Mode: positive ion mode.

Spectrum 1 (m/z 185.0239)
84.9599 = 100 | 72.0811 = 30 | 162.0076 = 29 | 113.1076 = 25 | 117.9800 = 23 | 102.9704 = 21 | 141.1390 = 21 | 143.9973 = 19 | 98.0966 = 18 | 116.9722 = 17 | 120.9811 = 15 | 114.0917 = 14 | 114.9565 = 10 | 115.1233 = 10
Likely inorganic or metal-containing ion. This scan alone may not settle the call. Estimated probability 0.78. Elutes at 255 s.

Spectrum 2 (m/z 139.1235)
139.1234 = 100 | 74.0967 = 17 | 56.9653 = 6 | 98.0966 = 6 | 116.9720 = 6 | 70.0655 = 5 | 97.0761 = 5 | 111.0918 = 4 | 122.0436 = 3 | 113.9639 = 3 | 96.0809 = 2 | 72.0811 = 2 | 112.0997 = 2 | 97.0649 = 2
Tentative composition C8H15N2+. The call may need more than this one scan. Estimated probability 0.73. Elutes at 256 s.
Annotated peaks: 139.1234 precursor; 111.0918 C6H11N2+ loss of C2H4; 98.0966 C6H12N+ loss of C2H3N; 97.0761 C5H9N2+ loss of C3H6; 96.0809 C6H10N+ loss of C2H5N; 74.0967 C4H12N+ loss of C4H3N; 72.0811 C4H10N+ loss of C4H5N; 70.0655 C4H8N+ loss of C4H7N

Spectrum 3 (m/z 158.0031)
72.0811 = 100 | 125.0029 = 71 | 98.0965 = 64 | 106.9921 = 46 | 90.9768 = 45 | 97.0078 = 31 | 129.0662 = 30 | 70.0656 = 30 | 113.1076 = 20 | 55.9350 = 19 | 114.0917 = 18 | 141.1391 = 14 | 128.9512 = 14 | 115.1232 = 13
No formula scored well. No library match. Elutes at 259 s.

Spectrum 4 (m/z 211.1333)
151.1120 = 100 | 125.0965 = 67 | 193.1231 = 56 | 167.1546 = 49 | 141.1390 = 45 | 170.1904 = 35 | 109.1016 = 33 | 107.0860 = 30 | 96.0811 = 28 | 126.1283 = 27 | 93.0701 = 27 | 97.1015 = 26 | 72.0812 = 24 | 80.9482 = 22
Mass differences fit H2O to 193.1231, C2H4O2 to 151.1120. Low-mass fragments fit 151.1120 C10H15O+, 141.1390 C8H17N2+, 125.0965 C8H13O+, 109.1016 C8H13+, 107.0860 C8H11+, 97.1015 C7H13+, 93.0701 C7H9+, 72.0812 C4H10N+. No formula scored well. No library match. Elutes at 260 s.

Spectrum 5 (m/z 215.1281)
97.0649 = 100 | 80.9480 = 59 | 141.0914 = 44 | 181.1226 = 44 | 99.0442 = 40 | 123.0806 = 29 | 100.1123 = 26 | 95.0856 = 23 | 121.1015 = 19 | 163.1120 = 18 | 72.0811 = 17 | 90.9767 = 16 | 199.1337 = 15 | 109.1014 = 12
Likely formula C11H18O4 ([M+H]+, ion C11H19O4+). Estimated probability 0.78. Elutes at 260 s.
Annotated peaks: 141.0914 C8H13O2+ loss of C3H6O2; 123.0806 C8H11O+ loss of C3H8O3; 121.1015 C9H13+ loss of C2H6O4; 109.1014 C8H13+; 99.0442 C5H7O2+; 97.0649 C6H9O+; 95.0856 C7H11+

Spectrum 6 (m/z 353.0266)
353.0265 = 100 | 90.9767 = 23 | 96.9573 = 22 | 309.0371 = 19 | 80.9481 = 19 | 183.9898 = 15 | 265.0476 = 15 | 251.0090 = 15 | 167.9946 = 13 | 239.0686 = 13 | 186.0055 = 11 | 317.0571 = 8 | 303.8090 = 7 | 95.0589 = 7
Likely inorganic or metal-containing ion. This scan alone may not settle the call. Estimated probability 0.78. Elutes at 262 s.

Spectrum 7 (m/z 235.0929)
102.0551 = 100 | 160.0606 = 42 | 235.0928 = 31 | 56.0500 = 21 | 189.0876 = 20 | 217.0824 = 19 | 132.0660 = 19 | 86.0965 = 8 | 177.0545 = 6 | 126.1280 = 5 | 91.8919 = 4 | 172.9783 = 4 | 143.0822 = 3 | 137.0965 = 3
[M+H]+ of C8H14N2O6; best candidate, uncertain: Ethylenediaminetriacetic acid, O=C(O)CNCCN(CC(=O)O)CC(=O)O. Class: Carboxylic acids and derivatives. Estimated probability 0.70. Elutes at 263 s.
Candidates for C8H14N2O6 [M+H]+, with the chance of each: 0.70 Ethylenediaminetriacetic acid, O=C(O)CNCCN(CC(=O)O)CC(=O)O; 0.30 not listed
Annotated peaks: 235.0928 precursor; 217.0824 C8H13N2O5+ loss of H2O; 189.0876 C7H13N2O4+ loss of CH2O2; 160.0606 C6H10NO4+ loss of C2H5NO2; 132.0660 C5H10NO3+; 102.0551 C4H8NO2+; 86.0965 C5H12N+; 56.0500 C3H6N+

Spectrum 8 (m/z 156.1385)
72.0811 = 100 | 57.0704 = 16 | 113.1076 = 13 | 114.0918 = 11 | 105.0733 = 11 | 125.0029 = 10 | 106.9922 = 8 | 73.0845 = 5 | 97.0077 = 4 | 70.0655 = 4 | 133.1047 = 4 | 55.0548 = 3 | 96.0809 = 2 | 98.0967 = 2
Likely formula C9H17NO ([M+H]+, ion C9H18NO+). Estimated probability 0.78. Elutes at 264 s.
Annotated peaks: 114.0918 C6H12NO+ loss of C3H6; 72.0811 C4H10N+ loss of C5H8O; 57.0704 C4H9+ loss of C5H9NO

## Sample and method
Source: Rattus norvegicus
Acquired on: Q Exactive
Sex: female
Study: Nicotine Feeding Response Metabolomics
